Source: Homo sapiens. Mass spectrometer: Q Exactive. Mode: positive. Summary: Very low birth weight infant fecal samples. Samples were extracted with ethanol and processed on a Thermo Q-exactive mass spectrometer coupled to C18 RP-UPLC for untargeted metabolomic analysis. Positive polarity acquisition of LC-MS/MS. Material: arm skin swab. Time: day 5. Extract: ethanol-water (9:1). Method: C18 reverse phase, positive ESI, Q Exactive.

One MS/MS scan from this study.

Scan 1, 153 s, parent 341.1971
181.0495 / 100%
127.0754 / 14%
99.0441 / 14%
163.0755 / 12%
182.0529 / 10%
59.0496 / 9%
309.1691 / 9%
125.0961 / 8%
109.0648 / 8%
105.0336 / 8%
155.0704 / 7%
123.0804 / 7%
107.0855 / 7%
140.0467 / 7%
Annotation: C18H29O6+; most likely C18H28O6 as [M+H]+. No structure assigned. This scan alone may not settle the call.
Annotated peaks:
- m/z 59.0496 C3H7O+
- m/z 99.0441 C5H7O2+
- m/z 105.0336 C7H5O+
- m/z 107.0855 C8H11+
- m/z 109.0648 C7H9O+
- m/z 125.0961 C8H13O+
- m/z 127.0754 C7H11O2+
- m/z 155.0704 C8H11O3+
- m/z 163.0755 C10H11O2+
- m/z 181.0495 C9H9O4+
- m/z 309.1691 C17H25O5+ loss of CH4O
